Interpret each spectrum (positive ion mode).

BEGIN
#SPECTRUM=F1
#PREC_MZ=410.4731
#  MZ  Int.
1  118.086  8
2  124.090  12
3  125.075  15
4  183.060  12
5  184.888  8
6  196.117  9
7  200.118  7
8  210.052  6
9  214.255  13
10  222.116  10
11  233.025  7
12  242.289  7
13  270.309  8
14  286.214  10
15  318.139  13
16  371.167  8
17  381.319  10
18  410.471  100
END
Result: Tentative composition C28H60N+. This scan alone may not settle the call. It comes off at 10.5 min.

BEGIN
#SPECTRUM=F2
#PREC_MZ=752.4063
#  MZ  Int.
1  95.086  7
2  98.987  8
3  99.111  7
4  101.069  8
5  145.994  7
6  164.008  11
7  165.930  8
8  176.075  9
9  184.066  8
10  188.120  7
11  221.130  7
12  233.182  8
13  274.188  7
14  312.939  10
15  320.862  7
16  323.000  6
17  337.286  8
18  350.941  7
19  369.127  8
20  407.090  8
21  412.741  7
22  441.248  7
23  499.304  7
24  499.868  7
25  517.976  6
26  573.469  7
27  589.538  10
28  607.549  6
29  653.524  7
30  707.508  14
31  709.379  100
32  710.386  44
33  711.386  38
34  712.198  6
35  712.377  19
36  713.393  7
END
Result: Low-mass fragments fit 101.069 C4H9N2O+, 95.086 C7H11+. It comes off at 11.1 min.

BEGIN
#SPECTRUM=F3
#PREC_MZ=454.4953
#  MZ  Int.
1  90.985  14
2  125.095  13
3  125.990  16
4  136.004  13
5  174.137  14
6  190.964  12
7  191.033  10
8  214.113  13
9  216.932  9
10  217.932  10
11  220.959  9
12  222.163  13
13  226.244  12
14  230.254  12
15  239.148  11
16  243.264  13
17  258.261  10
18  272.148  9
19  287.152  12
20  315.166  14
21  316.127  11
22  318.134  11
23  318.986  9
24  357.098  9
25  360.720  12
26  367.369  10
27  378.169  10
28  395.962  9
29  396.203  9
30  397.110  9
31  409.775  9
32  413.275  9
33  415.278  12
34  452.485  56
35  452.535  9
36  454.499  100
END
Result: Tentative composition C30H64NO+. This scan alone may not settle the call. Much of the strong signal is not assigned to this ion. It comes off at 11.7 min.

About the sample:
Mass spectrometer: maXis
Run details: run type: blank
Data set: 3D WinCF Tubes
MassIVE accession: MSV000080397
